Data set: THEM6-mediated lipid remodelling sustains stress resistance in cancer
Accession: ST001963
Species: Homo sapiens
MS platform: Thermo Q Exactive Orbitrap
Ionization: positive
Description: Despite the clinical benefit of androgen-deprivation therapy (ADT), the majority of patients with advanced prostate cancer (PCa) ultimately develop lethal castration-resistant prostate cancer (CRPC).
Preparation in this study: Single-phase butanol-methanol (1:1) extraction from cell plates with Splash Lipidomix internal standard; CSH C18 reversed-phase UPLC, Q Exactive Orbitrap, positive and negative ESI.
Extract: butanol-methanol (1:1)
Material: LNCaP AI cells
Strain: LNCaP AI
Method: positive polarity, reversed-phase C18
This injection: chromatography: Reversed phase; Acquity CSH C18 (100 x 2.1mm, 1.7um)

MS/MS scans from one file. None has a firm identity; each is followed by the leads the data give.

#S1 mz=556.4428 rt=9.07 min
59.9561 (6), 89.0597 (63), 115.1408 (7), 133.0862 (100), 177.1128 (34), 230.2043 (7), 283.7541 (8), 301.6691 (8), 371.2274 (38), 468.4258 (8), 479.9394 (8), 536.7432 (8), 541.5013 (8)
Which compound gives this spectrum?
[M+NH4]+ of C28H58O9; probably Octaethylene glycol monododecyl ether, CCCCCCCCCCCCOCCOCCOCCOCCOCCOCCOCCOCCO or a near isomer.
Peak formulas, by exact mass: 89.0597 = C4H9O2+ | 133.0862 = C6H13O3+ | 177.1128 = C8H17O4+ | 371.2274 = C16H35O9+
Possible structures for C28H58O9 [M+NH4]+ (probability): Octaethylene glycol monododecyl ether, CCCCCCCCCCCCOCCOCCOCCOCCOCCOCCOCCOCCO: 0.73 | other: 0.27

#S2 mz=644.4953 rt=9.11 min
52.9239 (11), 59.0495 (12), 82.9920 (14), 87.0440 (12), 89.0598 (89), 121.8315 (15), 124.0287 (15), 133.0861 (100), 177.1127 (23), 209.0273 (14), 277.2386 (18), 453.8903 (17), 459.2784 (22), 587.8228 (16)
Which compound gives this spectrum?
Ion C32H70NO11+, likely [M+NH4]+ of C32H66O11; structure open. Likely class: Organooxygen compounds.
Peak formulas, by exact mass: 59.0495 = C3H7O+ | 87.0440 = C4H7O2+ | 89.0598 = C4H9O2+ | 133.0861 = C6H13O3+ | 177.1127 = C8H17O4+ | 277.2386 = C15H33O4+
Possible structures for C32H66O11 [M+NH4]+ (probability): CCCCCCCCCCCCOCCOCCOCCOCCOCCOCCOCCOCCOCCOCCO: 0.37 | CC(C)CC(C)CC(CC(C)C)OCCOCCOCCOCCOCCOCCOCCOCCOCCOCCO: 0.06 | CCCCCCCCCCC(C)OCCOCCOCCOCCOCCOCCOCCOCCOCCOCCO (in silico): 0.04 | other: 0.53

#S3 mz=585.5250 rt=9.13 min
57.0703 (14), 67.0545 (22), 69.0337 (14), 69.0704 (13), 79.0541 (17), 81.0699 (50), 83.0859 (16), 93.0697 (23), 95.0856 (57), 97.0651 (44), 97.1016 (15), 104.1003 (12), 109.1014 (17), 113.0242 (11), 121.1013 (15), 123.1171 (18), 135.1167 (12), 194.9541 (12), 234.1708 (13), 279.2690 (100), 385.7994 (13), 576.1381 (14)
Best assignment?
Best ion formula, uncertain: C39H69O3+. This ion alone may not settle the call.
Peak formulas, by exact mass: 57.0703 = C4H9+ | 67.0545 = C5H7+ | 69.0337 = C4H5O+ | 69.0704 = C5H9+ | 79.0541 = C6H7+ | 81.0699 = C6H9+ | 83.0859 = C6H11+ | 93.0697 = C7H9+ | 95.0856 = C7H11+ | 97.0651 = C6H9O+ | 97.1016 = C7H13+ | 109.1014 = C8H13+ | 113.0242 = C5H5O3+ | 121.1013 = C9H13+ | 123.1171 = C9H15+ | 135.1167 = C10H15+ | 279.2690 = C19H35O+

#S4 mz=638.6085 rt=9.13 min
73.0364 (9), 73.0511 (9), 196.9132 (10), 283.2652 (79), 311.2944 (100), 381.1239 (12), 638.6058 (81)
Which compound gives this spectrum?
Best ion formula, uncertain: C40H80NO4+.

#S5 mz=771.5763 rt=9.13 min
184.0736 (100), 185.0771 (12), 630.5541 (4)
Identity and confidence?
Ion C43H81NO8P+, likely [M+H]+ of C43H80NO8P; structure open. What was isolated is the M+1 isotope of that ion.

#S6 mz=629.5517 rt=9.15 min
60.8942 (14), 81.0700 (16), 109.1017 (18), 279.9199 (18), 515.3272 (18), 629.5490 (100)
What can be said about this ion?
Best ion formula, uncertain: C41H73O4+.

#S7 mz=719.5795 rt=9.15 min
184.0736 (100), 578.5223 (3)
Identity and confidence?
[M+H]+ of PC O-32:1, C40H80NO7P. What was isolated is the M+1 isotope of that ion.

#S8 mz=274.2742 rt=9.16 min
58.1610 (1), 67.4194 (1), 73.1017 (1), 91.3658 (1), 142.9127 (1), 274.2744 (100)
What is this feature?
Best ion formula, uncertain: C16H36NO2+. This scan alone may not settle the call.

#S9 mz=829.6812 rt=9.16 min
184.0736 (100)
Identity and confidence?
Best ion formula, uncertain: C47H94N2O7P+.
Peak formulas, by exact mass: 184.0736 = C5H15NO4P+

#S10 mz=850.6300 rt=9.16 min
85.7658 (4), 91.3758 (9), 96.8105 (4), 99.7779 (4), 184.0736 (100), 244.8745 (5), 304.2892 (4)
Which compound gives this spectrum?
Best ion formula, uncertain: C49H89NO8P+.
Peak formulas, by exact mass: 184.0736 = C5H15NO4P+

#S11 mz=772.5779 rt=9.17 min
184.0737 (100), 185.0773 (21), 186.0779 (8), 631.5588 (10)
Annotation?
Ion formula C43H81NO8P+; adduct and structure open. Likely class: Glycerophospholipids. What was isolated is the M+2 isotope of that ion.

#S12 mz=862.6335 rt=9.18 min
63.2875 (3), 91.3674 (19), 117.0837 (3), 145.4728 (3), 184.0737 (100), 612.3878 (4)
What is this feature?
[M+H]+ of PC 42:6, C50H88NO8P.
Peak formulas, by exact mass: 184.0737 = C5H15NO4P+

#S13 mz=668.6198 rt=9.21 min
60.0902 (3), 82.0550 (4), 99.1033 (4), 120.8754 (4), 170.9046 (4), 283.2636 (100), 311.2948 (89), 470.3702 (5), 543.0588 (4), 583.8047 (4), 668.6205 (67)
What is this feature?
Best ion formula, uncertain: C41H82NO5+.
Peak formulas, by exact mass: 283.2636 = C18H35O2+ | 311.2948 = C20H39O2+ | 668.6205 = C41H82NO5+ (precursor)

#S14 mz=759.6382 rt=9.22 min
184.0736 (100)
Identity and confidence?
[M+H]+ of SM 38:1;O2, C43H87N2O6P.
Peak formulas, by exact mass: 184.0736 = C5H15NO4P+

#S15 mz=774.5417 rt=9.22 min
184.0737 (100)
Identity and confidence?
Best ion formula, uncertain: C43H78NNaO7P+. This ion alone may not settle the call.

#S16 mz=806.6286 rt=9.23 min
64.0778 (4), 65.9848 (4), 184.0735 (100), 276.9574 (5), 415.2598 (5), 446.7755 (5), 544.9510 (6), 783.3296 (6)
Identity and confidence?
Tentatively the lipid PS O-38:0 (C44H88NO9P, [M+H]+).
Peak formulas, by exact mass: 184.0735 = C5H15NO4P+ | 415.2598 = C22H40O5P+

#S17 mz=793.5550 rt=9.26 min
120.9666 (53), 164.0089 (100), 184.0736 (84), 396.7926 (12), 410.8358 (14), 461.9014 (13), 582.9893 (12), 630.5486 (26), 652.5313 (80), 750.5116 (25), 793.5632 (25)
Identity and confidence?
Ion formula C43H80NNaO8P+; adduct and structure open. Likely class: Glycerophospholipids. What was isolated is the M+1 isotope of that ion.

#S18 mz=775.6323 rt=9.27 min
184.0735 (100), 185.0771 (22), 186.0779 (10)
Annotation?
Probably SM 38:1;O3, C43H88N2O7P, as [M]+.
Peak formulas, by exact mass: 184.0735 = C5H15NO4P+

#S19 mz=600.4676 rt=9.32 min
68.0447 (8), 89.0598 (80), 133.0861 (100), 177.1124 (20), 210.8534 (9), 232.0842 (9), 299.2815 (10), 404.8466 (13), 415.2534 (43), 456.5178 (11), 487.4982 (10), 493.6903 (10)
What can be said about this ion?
Tentatively Polidocanol, CCCCCCCCCCCCOCCOCCOCCOCCOCCOCCOCCOCCOCCO or a related isomer (C30H62O10, [M+NH4]+). Likely class: Organooxygen compounds.
Peak formulas, by exact mass: 89.0598 = C4H9O2+ | 133.0861 = C6H13O3+ | 177.1124 = C8H17O4+ | 415.2534 = C18H39O10+
Possible structures for C30H62O10 [M+NH4]+ (probability): Polidocanol, CCCCCCCCCCCCOCCOCCOCCOCCOCCOCCOCCOCCOCCO: 0.70 | other: 0.30

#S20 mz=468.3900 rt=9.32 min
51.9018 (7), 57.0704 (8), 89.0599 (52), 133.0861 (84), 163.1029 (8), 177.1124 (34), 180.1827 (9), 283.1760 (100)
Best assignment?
Ion C24H54NO7+, likely [M+NH4]+ of C24H50O7; structure open. Likely class: Organooxygen compounds.
Peak formulas, by exact mass: 57.0704 = C4H9+ | 283.1760 = C12H27O7+
Possible structures for C24H50O7 [M+NH4]+ (probability): Hexaethylene glycol monododecyl ether, CCCCCCCCCCCCOCCOCCOCCOCCOCCOCCO: 0.15 | CCCCCCCCCCC(C)OCCOCCOCCOCCOCCOCCO (in silico): 0.05 | CCCCCCCC(CCCC)OCCOCCOCCOCCOCCOCCO: 0.04 | other: 0.76

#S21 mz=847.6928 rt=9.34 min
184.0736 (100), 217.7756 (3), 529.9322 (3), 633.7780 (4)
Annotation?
Probably PC 39:1, C47H92NO8P, as [M+NH4]+.
Peak formulas, by exact mass: 184.0736 = C5H15NO4P+

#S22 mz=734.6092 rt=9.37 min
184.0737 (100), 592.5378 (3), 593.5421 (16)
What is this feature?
Probably PC O-33:0, C41H84NO7P, as [M+H]+.
Peak formulas, by exact mass: 184.0737 = C5H15NO4P+
